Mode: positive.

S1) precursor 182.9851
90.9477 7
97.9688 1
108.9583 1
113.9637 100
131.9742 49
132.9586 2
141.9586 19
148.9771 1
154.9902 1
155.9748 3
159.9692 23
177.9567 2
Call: Reads as inorganic or metal-containing ion. (p = 0.80). Retention 30 s.

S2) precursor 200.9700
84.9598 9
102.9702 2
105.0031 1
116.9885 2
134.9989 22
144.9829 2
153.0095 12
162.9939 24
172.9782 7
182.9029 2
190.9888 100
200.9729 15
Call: Reads as inorganic or metal-containing ion. This scan alone may not settle the call. (p = 0.78). Retention 33 s.

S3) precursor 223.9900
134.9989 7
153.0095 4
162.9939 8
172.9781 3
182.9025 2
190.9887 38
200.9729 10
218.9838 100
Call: Reads as metal adduct ion. (p = 0.58). Retention 33 s.

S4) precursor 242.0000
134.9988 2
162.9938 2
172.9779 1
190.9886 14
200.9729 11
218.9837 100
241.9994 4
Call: Reads as inorganic or metal-containing ion. (p = 0.80). Retention 34 s.

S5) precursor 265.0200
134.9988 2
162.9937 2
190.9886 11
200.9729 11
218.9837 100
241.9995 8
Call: Reads as inorganic or metal-containing ion. (p = 0.80). Retention 34 s.

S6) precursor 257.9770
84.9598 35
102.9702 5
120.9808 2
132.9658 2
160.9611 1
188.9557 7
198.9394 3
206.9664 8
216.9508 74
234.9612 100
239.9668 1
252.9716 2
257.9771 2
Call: Reads as inorganic or metal-containing ion. (p = 0.80). Retention 34 s.

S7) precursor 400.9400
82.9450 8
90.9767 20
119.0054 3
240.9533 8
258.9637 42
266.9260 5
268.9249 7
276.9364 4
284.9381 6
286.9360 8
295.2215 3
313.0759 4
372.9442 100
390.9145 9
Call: Reads as inorganic or metal-containing ion. (p = 0.80). Retention 34 s.

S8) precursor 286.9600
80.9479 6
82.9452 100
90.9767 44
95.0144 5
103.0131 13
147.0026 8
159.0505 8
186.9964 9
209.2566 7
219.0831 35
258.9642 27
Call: Reads as inorganic or metal-containing ion. (p = 0.80). Retention 35 s.

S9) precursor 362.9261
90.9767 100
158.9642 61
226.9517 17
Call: Likely salt cluster ion: C5H5O10Na6+. (p = 0.94). Retention 35 s.

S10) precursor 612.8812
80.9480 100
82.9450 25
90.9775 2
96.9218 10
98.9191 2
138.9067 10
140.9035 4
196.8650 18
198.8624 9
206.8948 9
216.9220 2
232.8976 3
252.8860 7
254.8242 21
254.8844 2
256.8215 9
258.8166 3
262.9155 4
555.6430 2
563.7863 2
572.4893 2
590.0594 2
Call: Reads as inorganic or metal-containing ion. (p = 0.80). Retention 36 s.

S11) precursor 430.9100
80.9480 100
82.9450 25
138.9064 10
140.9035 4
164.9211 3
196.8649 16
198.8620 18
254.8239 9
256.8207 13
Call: Reads as inorganic or metal-containing ion. (p = 0.80). Retention 37 s.

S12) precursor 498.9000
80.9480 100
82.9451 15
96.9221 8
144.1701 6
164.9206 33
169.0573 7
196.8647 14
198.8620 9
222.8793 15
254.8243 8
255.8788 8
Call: Reads as inorganic or metal-containing ion. (p = 0.80). Retention 37 s.

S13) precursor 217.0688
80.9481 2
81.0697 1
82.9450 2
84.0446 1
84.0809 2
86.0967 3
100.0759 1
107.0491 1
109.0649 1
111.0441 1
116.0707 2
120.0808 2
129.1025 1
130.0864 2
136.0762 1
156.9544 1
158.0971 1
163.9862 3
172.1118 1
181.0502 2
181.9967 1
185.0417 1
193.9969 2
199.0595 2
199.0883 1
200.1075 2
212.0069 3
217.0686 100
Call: Reads as inorganic or metal-containing ion. This scan alone may not settle the call. (p = 0.78). Retention 38 s.

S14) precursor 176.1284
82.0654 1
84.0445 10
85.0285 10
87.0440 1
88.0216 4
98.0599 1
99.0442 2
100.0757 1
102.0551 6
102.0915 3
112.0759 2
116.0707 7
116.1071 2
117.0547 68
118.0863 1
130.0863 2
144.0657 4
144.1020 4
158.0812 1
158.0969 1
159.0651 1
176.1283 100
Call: C8H18NO3+; most likely C8H18NO3 as [M]+. No structure assigned. (p = 0.71). Retention 39 s.
Peak formulas, by exact mass: 84.0445 C4H6NO+ (C4H12O2 lost) | 85.0285 C4H5O2+ (C4H13NO lost) | 102.0551 C4H8NO2+ (C4H10O lost) | 116.0707 C5H10NO2+ (C3H8O lost) | 117.0547 C5H9O3+ (C3H9N lost) | 144.1020 C7H14NO2+ (CH4O lost) | 176.1283 C8H18NO3+ (precursor)
Possible structures for C8H18NO3 [M]+ (probability): [(2R)-2-hydroxy-4-methoxy-4-oxobutyl]-trimethylazanium, COC(=O)CC(O)C[N+](C)(C)C (0.47) | other (0.53)

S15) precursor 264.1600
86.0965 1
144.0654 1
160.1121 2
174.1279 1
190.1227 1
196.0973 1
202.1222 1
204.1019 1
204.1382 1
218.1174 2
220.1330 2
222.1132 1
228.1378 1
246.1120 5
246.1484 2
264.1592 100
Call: The ion is C15H22NO3+. (p = 0.95). Retention 40 s.
Peak formulas, by exact mass: 86.0965 C5H12N+ | 144.0654 C6H10NO3+ | 160.1121 C11H14N+ | 174.1279 C12H16N+ (C3H6O3 lost) | 190.1227 C12H16NO+ (C3H6O2 lost) | 196.0973 C10H14NO3+ (C5H8 lost) | 202.1222 C13H16NO+ (C2H6O2 lost) | 204.1019 C12H14NO2+ (C3H8O lost) | 204.1382 C13H18NO+ (C2H4O2 lost) | 218.1174 C13H16NO2+ (C2H6O lost) | 220.1330 C13H18NO2+ (C2H4O lost) | 222.1132 C12H16NO3+ (C3H6 lost) | 228.1378 C15H18NO+ (2 H2O lost) | 246.1484 C15H20NO2+ (H2O lost) | 264.1592 C15H22NO3+ (precursor)

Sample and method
Source given for the study: environmental samples
Instrument: Q Exactive
Material: seawater dissolved organic matter
Method: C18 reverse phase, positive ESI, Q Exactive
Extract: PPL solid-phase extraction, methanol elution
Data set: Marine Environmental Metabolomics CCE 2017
